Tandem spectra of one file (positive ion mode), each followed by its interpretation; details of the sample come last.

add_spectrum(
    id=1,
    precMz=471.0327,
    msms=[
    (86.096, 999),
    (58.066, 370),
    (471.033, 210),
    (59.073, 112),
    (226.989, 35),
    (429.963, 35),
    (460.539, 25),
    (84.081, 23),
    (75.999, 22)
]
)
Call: Small ions: 86.096 C5H12N+, 58.066 C3H8N+. Retention time: 75 s.

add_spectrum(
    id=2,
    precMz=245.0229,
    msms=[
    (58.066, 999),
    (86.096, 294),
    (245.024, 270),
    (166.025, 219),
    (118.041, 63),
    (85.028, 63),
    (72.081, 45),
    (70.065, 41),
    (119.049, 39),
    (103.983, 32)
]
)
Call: Small ions: 85.028 C4H5O2+. Tentative formulas, best first: C8H9N2O5S+ (score 0.73, explains 58%). Top candidate: [M+H]+ of C8H8N2O5S. Retention time: 75 s.

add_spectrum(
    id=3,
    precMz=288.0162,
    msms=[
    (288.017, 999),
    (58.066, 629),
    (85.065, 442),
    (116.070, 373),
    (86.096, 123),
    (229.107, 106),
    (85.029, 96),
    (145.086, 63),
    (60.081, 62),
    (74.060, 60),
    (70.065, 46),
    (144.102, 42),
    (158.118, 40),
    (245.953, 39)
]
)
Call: Small ions: 86.096 C5H12N+, 85.065 C5H9O+, 85.029 C4H5O2+, 74.060 C3H8NO+, 70.065 C4H8N+, 60.081 C3H10N+, 58.066 C3H8N+. Tentative formulas, best first: C8H13NNaO5P2+ (score 0.14, explains 71%); C10H10NO7S+ (score 0.10, explains 63%). Retention time: 75 s.

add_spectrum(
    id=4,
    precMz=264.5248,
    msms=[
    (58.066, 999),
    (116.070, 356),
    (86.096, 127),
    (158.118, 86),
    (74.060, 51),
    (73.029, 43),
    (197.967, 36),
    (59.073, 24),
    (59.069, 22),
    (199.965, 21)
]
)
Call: Small ions: 58.066 C3H8N+. Retention time: 76 s.

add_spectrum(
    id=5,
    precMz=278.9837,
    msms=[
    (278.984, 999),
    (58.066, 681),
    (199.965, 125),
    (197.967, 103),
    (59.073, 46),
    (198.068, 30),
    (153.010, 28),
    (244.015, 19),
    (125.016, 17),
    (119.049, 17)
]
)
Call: Small ions: 58.066 C3H8N+. Tentative formulas, best first: C8H8ClN2O5S+ (score 0.10, explains 64%). Retention time: 80 s.

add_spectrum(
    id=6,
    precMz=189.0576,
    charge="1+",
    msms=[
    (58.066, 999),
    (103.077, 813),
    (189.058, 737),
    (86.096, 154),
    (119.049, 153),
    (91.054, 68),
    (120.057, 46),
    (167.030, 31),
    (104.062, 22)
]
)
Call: Unknown. Retention time: 80 s.

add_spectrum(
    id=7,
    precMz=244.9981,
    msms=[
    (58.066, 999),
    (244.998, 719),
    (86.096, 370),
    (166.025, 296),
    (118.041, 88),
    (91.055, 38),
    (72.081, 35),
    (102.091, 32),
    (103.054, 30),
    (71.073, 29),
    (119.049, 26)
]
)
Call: No confident match or formula. Retention time: 80 s.

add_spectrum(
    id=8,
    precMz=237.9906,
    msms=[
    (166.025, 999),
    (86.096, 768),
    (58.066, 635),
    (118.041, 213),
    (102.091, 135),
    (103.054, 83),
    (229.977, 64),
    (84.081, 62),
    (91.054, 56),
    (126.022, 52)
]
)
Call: Small ions: 166.025 C6H4N3O3+. Retention time: 89 s.

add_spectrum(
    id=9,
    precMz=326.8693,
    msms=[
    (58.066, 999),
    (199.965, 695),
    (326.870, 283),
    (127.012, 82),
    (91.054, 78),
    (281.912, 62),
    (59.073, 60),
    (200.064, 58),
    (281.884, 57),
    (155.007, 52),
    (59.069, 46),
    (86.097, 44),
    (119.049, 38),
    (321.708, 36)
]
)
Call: Small ions: 91.054 C7H7+, 58.066 C3H8N+. Retention time: 90 s.

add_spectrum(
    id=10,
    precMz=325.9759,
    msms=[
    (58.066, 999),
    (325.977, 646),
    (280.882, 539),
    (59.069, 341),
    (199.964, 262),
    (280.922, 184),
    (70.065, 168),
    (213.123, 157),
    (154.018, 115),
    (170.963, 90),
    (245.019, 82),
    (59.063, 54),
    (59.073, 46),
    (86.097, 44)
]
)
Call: Small ions: 70.065 C4H8N+, 58.066 C3H8N+. Retention time: 90 s.

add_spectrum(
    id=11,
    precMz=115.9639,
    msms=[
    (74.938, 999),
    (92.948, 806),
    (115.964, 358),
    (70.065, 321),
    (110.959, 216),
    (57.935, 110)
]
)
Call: Likely inorganic or metal-containing ion. Confidence 0.80. Retention time: 90 s.

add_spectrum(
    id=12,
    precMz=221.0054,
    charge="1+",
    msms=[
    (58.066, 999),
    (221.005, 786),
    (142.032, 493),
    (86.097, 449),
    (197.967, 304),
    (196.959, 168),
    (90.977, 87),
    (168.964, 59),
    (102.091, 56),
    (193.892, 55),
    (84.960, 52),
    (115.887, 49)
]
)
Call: No confident match or formula. Retention time: 91 s.

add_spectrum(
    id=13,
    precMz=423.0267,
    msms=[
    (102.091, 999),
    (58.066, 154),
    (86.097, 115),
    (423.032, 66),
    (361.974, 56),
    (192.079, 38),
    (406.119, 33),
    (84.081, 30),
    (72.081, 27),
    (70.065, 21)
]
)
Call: C15H25Br2N2O2+; most likely C15H24Br2N2O2 as [M+H]+. No structure assigned. Confidence 0.81. Retention time: 91 s.
Structure candidates for C15H24Br2N2O2 [M+H]+, most likely first: CN(C)CCc1cc(Br)c(OCCC[N+](C)(C)[O-])c(Br)c1 (in silico) (0.07); CN(C)CCc1cc(Br)c(OCC(O)CN(C)C)c(Br)c1 (in silico) (0.06); something else (0.87)
Peaks: 423.032 precursor; 361.974 C13H18Br2NO+ (loss of C2H7NO); 102.091 C5H12NO+; 86.097 C5H12N+; 58.066 C3H8N+

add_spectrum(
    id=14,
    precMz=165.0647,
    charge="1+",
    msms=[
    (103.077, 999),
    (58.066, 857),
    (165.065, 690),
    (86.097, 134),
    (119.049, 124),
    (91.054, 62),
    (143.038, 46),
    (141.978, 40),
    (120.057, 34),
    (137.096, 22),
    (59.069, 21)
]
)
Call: Small ions: 91.054 C7H7+, 86.097 C5H12N+, 58.066 C3H8N+. Retention time: 92 s.

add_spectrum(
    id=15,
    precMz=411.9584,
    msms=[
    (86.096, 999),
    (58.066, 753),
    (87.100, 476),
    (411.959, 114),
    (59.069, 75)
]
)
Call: Small ions: 86.096 C5H12N+, 58.066 C3H8N+. Retention time: 92 s.

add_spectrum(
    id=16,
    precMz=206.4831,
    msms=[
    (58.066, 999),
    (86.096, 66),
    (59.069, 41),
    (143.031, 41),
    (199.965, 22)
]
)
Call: Unknown. Retention time: 92 s.

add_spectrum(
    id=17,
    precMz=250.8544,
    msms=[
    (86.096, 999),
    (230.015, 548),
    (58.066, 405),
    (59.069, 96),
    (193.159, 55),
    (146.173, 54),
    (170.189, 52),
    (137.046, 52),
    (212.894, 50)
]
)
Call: No confident match or formula. Retention time: 93 s.

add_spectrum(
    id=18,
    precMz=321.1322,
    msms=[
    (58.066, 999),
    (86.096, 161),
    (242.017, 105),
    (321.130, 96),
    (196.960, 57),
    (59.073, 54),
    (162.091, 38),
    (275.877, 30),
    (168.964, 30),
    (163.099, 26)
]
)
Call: Small ions: 86.096 C5H12N+, 58.066 C3H8N+. Retention time: 93 s.

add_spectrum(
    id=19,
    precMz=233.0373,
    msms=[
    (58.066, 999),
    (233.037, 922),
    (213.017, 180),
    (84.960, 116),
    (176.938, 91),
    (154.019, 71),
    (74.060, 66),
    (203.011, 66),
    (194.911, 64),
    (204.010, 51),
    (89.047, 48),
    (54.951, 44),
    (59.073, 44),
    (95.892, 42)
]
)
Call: Tentative formulas, best first: C11H9N2O2S+ (score 0.08, explains 35%). Retention time: 94 s.

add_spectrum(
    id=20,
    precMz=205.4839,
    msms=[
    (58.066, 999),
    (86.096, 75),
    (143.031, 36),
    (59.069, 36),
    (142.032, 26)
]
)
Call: Unassigned. Retention time: 94 s.

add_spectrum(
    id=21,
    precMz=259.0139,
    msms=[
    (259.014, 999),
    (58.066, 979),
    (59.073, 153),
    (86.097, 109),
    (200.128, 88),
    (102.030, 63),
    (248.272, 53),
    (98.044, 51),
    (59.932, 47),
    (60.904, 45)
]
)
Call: Small ions: 58.066 C3H8N+. Retention time: 95 s.

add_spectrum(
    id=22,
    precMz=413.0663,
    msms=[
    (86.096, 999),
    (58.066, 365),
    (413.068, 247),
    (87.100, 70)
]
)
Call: Small ions: 86.096 C5H12N+, 58.066 C3H8N+. Retention time: 95 s.

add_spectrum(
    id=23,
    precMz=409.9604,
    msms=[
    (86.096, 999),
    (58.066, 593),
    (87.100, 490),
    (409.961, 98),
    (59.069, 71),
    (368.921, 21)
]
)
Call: Small ions: 86.096 C5H12N+, 58.066 C3H8N+. Retention time: 96 s.

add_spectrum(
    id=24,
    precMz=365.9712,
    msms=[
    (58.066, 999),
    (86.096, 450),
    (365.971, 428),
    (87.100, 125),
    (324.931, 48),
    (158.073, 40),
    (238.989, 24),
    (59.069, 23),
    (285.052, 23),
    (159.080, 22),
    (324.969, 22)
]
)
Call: Small ions: 86.096 C5H12N+, 58.066 C3H8N+. Retention time: 96 s.

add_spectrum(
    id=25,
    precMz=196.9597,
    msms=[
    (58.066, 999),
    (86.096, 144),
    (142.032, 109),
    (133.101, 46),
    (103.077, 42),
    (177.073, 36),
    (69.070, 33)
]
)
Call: Unknown. Retention time: 97 s.

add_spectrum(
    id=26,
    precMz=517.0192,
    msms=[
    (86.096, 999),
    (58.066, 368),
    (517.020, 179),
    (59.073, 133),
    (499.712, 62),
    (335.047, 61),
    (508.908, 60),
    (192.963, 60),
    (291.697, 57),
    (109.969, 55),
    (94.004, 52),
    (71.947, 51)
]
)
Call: Small ions: 86.096 C5H12N+, 58.066 C3H8N+. Retention time: 97 s.

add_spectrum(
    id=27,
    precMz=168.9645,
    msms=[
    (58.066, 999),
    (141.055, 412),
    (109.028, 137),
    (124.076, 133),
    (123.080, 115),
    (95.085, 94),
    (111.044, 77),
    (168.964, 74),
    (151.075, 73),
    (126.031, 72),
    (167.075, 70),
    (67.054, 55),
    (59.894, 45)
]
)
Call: Unassigned. Retention time: 97 s.

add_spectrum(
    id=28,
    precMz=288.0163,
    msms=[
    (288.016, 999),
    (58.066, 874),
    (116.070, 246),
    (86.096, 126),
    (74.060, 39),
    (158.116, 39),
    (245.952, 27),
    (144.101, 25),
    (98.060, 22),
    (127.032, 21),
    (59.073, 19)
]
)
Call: Small ions: 86.096 C5H12N+, 58.066 C3H8N+. Tentative formulas, best first: C8H13NNaO5P2+ (score 0.10, explains 79%). Retention time: 98 s.

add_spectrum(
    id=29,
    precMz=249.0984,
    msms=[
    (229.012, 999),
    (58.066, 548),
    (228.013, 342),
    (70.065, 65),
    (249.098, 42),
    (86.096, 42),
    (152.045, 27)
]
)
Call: Small ions: 70.065 C4H8N+, 58.066 C3H8N+. Retention time: 99 s.

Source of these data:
Source given for the study: environmental samples
Instrument: Q Exactive
Method: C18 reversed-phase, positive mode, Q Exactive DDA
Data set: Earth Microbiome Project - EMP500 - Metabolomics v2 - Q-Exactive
